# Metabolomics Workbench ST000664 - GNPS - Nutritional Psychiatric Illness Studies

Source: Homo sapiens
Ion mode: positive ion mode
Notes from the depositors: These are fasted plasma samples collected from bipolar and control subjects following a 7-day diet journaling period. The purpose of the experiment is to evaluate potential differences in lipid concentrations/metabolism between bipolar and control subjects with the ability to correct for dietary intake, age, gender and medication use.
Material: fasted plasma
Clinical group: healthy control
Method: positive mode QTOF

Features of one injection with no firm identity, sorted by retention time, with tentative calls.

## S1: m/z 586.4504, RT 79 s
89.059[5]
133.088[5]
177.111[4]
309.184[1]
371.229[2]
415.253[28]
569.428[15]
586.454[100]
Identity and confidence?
Tentatively CCCCCCCCCCCOCCOCCOCCOCCOCCOCCOCCOCCOCCO or a related isomer (C29H60O10, [M+NH4]+). Likely class: Organooxygen compounds.
Peak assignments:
89.059 C4H9O2+
177.111 C8H17O4+
371.229 C16H35O9+
415.253 C18H39O10+
569.428 C29H61O10+
586.454 C29H64NO10+ (precursor)
Ranked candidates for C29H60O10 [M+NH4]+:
CCCCCCCCCCCOCCOCCOCCOCCOCCOCCOCCOCCOCCO 24%
CCCCCCCCCC(C)OCCOCCOCCOCCOCCOCCOCCOCCOCCO (in silico) 5%
not listed 71%

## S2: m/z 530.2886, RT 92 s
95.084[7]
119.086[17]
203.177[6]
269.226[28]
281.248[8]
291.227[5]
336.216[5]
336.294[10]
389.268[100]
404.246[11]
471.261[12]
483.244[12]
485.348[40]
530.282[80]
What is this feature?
Losses from the precursor: C2H8NO4P to 389.268. By mass alone: 119.086 C9H11+. No confident formula. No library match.

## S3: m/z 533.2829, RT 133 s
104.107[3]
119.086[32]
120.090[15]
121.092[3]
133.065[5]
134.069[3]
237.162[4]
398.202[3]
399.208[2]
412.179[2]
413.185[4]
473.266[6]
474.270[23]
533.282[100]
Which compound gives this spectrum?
By mass alone: 119.086 C9H11+, 104.107 C5H14NO+. No confident formula. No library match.

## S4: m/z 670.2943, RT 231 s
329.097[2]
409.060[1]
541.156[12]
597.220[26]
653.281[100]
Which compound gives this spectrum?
No confident formula. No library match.

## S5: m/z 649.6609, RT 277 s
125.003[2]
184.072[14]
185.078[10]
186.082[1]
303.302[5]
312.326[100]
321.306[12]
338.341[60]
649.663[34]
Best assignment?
Tentative composition C42H85N2O2+.
Peak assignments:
303.302 C17H39N2O2+
312.326 C20H42NO+
338.341 C22H44NO+
649.663 C42H85N2O2+ (precursor)

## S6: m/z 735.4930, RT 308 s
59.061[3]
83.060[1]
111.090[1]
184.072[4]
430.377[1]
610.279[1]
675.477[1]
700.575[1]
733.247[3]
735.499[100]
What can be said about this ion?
By mass alone: 83.060 C4H7N2+, 59.061 C2H7N2+. No confident formula. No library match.

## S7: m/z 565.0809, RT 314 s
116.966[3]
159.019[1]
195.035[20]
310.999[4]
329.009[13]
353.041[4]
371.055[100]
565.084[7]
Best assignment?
Formula candidates: C16H27N2O16P2+ 0.25. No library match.

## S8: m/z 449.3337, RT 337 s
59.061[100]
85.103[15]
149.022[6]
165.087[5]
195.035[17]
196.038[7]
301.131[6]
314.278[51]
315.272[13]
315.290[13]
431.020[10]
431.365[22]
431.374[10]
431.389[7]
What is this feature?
By mass alone: 85.103 C6H13+, 59.061 C2H7N2+. No confident formula. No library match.

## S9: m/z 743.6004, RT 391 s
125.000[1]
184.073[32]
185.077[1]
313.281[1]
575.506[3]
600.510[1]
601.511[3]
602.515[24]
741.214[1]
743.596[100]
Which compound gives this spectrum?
Formula candidates: C42H84N2O6P+ 0.11. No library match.

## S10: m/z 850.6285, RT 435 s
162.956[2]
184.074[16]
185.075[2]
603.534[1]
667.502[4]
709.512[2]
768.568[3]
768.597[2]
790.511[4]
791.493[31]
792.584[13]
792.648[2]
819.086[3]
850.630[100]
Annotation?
Tentative composition C49H89NO8P+.

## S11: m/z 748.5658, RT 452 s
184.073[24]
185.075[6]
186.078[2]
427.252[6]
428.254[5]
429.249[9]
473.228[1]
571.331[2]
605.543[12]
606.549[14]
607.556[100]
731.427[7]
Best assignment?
Tentative composition C41H81NO8P+. What was isolated is the M+2 isotope of that ion.

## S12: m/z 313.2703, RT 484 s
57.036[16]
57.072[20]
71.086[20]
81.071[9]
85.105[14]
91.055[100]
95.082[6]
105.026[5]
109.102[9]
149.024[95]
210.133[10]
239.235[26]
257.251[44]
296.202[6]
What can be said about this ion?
By mass alone: 109.102 C8H13+, 91.055 C7H7+, 81.071 C6H9+, 71.086 C5H11+. No confident formula. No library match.

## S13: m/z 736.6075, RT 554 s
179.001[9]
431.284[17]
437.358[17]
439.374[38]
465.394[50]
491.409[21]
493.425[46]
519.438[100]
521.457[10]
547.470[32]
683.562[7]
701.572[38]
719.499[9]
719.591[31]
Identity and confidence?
Tentative composition C44H82NO7+.
Peak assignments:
465.394 C29H53O4+
491.409 C31H55O4+
493.425 C31H57O4+
519.438 C33H59O4+
521.457 C33H61O4+
547.470 C35H63O4+
683.562 C44H75O5+
701.572 C44H77O6+

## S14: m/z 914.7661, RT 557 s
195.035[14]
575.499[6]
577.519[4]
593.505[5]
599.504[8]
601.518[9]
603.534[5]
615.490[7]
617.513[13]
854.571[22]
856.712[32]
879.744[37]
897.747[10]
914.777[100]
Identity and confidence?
Tentative composition C57H102NO7+. What was isolated is the M+2 isotope of that ion.

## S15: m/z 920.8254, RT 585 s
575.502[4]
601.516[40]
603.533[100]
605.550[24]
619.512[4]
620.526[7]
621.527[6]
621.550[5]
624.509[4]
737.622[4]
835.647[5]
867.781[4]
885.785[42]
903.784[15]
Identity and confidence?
Tentative composition C57H110NO7+.
Peak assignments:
575.502 C37H67O4+
603.533 C39H71O4+
605.550 C39H73O4+
620.526 C38H70NO5+
621.550 C39H73O5+
885.785 C57H105O6+

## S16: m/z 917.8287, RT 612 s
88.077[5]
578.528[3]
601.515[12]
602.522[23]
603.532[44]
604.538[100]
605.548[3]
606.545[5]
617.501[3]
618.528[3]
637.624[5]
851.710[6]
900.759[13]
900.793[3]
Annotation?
Tentative composition C57H109N2O6+. Another ion of the same compound would help confirm this.
Peak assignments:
606.545 C38H72NO4+
